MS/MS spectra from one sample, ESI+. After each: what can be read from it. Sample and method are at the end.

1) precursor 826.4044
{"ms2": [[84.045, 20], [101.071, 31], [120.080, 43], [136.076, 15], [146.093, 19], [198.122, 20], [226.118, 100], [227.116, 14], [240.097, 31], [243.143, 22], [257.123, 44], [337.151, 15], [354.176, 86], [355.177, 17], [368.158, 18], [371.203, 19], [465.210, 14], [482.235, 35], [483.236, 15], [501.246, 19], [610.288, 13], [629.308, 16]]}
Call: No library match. Formula: undetermined. Low-mass fragments fit 136.076 C8H10NO+, 101.071 C4H9N2O+, 84.045 C4H6NO+. Eluted at 4.4 min.

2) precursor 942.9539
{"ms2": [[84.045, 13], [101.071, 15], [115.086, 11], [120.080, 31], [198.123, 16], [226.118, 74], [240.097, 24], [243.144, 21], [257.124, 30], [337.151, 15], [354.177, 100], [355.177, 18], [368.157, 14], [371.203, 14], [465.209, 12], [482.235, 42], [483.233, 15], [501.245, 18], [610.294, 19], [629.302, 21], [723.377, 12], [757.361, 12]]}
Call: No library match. Formula: undetermined. Low-mass fragments fit 115.086 C5H11N2O+, 101.071 C4H9N2O+, 84.045 C4H6NO+. Eluted at 4.4 min.

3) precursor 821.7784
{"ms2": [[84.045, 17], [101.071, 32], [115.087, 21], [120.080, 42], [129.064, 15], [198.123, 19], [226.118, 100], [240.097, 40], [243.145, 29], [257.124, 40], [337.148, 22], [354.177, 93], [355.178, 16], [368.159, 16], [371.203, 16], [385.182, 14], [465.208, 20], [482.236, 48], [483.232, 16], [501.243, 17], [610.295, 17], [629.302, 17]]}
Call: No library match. Formula: undetermined. Low-mass fragments fit 115.087 C5H11N2O+, 101.071 C4H9N2O+, 84.045 C4H6NO+. Eluted at 4.4 min.

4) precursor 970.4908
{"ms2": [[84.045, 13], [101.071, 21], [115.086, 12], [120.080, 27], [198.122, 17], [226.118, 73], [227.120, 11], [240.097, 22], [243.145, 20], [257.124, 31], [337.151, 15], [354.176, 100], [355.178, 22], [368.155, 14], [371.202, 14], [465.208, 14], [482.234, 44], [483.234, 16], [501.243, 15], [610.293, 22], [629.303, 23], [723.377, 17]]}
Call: Ion formula probably C44H76NO22+. This ion alone may not settle the call. Estimated probability 0.72. Eluted at 4.4 min.
Peak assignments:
- 84.045 C4H6NO+
- 257.124 C12H19NO5+•
- 337.151 C17H23NO6+•
- 354.176 C14H28NO9+
- 368.155 C14H26NO10+
- 501.243 C35H33O3+
- 610.293 C23H48NO17+
- 723.377 C34H59O16+

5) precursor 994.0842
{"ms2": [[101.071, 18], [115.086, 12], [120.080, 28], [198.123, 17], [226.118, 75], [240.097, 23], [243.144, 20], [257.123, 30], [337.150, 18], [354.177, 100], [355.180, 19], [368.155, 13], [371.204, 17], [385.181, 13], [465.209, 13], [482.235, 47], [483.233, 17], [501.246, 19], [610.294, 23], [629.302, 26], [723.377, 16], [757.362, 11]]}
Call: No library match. Formula: undetermined. Low-mass fragments fit 115.086 C5H11N2O+, 101.071 C4H9N2O+. Eluted at 4.4 min.

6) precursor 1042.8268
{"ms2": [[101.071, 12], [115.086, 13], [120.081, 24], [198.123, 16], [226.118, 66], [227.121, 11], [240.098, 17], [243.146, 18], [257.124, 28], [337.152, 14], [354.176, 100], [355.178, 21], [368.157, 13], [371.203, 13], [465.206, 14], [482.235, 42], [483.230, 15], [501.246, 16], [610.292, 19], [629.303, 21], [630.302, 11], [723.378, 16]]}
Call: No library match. Formula: undetermined. Low-mass fragments fit 115.086 C5H11N2O+, 101.071 C4H9N2O+. Eluted at 4.4 min.

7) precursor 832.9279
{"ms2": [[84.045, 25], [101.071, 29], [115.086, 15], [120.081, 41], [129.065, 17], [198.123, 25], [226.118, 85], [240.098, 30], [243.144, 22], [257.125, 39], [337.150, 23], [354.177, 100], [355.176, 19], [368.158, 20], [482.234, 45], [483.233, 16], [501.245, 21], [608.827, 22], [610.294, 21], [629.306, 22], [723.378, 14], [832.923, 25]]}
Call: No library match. Formula: undetermined. Low-mass fragments fit 129.065 C5H9N2O2+, 115.086 C5H11N2O+, 101.071 C4H9N2O+, 84.045 C4H6NO+. Eluted at 4.4 min.

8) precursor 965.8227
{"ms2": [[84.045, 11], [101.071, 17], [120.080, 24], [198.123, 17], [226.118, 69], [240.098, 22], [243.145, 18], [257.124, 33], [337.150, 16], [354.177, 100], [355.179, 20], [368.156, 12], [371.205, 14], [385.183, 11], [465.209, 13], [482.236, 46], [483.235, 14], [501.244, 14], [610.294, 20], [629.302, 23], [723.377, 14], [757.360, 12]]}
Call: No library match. Formula: undetermined. Low-mass fragments fit 101.071 C4H9N2O+, 84.045 C4H6NO+. Eluted at 4.4 min.

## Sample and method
Source given for the study: food metagenome
Instrument: maXis
Extract: ethanol-water
Method: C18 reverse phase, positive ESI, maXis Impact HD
Material: food
Project: GFOP - Food - Plate1-26;28
MassIVE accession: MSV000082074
